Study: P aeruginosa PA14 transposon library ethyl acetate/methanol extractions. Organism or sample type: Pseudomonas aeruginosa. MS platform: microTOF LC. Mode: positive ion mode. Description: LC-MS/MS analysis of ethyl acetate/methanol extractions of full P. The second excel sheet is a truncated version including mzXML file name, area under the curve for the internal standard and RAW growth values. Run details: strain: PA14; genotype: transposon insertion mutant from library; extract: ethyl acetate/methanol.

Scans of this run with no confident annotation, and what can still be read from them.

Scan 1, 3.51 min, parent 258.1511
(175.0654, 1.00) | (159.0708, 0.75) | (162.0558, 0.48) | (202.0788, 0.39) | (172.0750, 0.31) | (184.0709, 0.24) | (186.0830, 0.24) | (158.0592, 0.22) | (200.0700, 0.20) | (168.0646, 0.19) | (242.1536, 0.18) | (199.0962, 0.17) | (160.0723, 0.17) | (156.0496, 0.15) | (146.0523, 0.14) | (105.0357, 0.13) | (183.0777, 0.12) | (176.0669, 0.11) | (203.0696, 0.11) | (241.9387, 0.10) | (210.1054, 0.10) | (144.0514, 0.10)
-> Best ion formula, uncertain: C16H20NO2+. Some main peaks are unassigned, so the spectrum may be mixed.

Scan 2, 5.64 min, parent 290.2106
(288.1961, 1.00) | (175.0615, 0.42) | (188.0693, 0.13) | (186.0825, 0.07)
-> Best ion formula, uncertain: C18H28NO2+. This ion alone may not settle the call.

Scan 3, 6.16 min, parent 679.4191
(679.4175, 1.00) <C39H60NaO8+ precursor> | (369.3009, 0.15) | (581.2360, 0.06) | (677.3929, 0.06) | (582.2333, 0.05) | (219.1693, 0.05) <C13H24NaO+> | (236.1441, 0.05) | (469.1100, 0.05) | (379.2414, 0.04) <C20H36NaO5+> | (227.1196, 0.04) | (543.2686, 0.04) | (348.2037, 0.04) | (362.1108, 0.04) | (364.2852, 0.03) | (260.2681, 0.03) | (362.2220, 0.03) | (232.1647, 0.03) | (371.2773, 0.03) | (288.1669, 0.03) | (363.2883, 0.03) | (496.3411, 0.03) | (353.1907, 0.03)
-> [M+Na]+ of C39H60O8; best candidate, uncertain: CC(C)(C)c1cc(CCC(=O)OCC(CO)(CO)COC(=O)CCc2cc(C(C)(C)C)c(O)c(C(C)(C)C)c2)cc(C(C)(C)C)c1O. Likely class: Benzene and substituted derivatives. This ion alone may not settle the call. Confidence 0.59.

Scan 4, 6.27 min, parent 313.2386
(99.0453, 1.00) <C5H7O2+> | (127.0388, 0.45) <C6H7O3+> | (81.0345, 0.22) <C5H5O+> | (71.0860, 0.17) <C5H11+> | (175.0637, 0.10) | (100.0432, 0.09) | (223.1538, 0.09) | (182.0874, 0.08) | (151.1443, 0.06) | (109.0317, 0.06) | (189.0859, 0.06) | (188.0815, 0.06) | (216.0977, 0.06) | (214.0879, 0.06) | (226.1249, 0.05) | (200.0748, 0.05) | (176.0657, 0.04) | (224.0975, 0.04) | (159.0740, 0.04) | (219.0122, 0.04)
-> Best ion formula, uncertain: C18H33O4+. Confidence 0.61.

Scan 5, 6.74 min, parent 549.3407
(549.3376, 1.00) <C29H50NaO8+ precursor> | (437.2141, 0.31) <C21H34NaO8+> | (225.0754, 0.30) | (489.3167, 0.26) <C27H46NaO6+> | (197.0758, 0.17) | (377.1832, 0.17) | (151.0770, 0.10) <C9H11O2+> | (185.0777, 0.10) <C7H14NaO4+> | (439.2208, 0.10) | (179.0708, 0.09) <C10H11O3+> | (491.3310, 0.08) | (321.1303, 0.07) <C15H22NaO6+> | (296.1963, 0.07) | (391.2636, 0.06) <C27H35O2+> | (253.1295, 0.06) <C10H21O7+> | (275.1804, 0.06) <C21H23+> | (315.1276, 0.05) | (323.1667, 0.05) <C14H27O8+> | (228.0744, 0.05) | (251.0890, 0.05) | (281.1229, 0.05) <C11H21O8+> | (207.0713, 0.05)
-> C29H50NaO8+; most likely C29H50O8 as [M+Na]+. No structure assigned. Likely class: Carboxylic acids and derivatives. This scan alone may not settle the call. Confidence 0.88.

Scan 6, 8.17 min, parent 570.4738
(181.0493, 1.00) <C9H9O4+> | (199.0596, 0.46) <C9H11O5+> | (153.0528, 0.22) <C8H9O3+> | (109.0682, 0.18) | (182.0543, 0.15) | (463.3064, 0.15) | (125.0614, 0.08) <C7H9O2+> | (156.0652, 0.05) <C7H10NO3+> | (137.0543, 0.05) | (183.0548, 0.04) | (213.1092, 0.04) | (111.1178, 0.04) <C8H15+>
-> C33H64NO6+; most likely C33H60O6 as [M+NH4]+. No structure assigned. Confidence 0.87.
Structure candidates for C33H60O6 [M+NH4]+, most likely first: tris(2-ethylhexyl) cyclohexane-1,2,4-tricarboxylate, CCCCC(CC)COC(=O)C1CCC(C(=O)OCC(CC)CCCC)C(C(=O)OCC(CC)CCCC)C1, p=0.19; tris(2-ethylhexyl) cyclohexane-1,2,3-tricarboxylate, CCCCC(CC)COC(=O)C1CCCC(C(=O)OCC(CC)CCCC)C1C(=O)OCC(CC)CCCC, p=0.05; tris(2-ethylhexyl) cyclohexane-1,3,5-tricarboxylate, CCCCC(CC)COC(=O)C1CC(C(=O)OCC(CC)CCCC)CC(C(=O)OCC(CC)CCCC)C1, p=0.05; tris(6-methylheptyl) cyclohexane-1,2,4-tricarboxylate, CC(C)CCCCCOC(=O)C1CCC(C(=O)OCCCCCC(C)C)C(C(=O)OCCCCCC(C)C)C1, p=0.04; trioctyl cyclohexane-1,2,4-tricarboxylate, CCCCCCCCOC(=O)C1CCC(C(=O)OCCCCCCCC)C(C(=O)OCCCCCCCC)C1, p=0.04; not listed, p=0.63
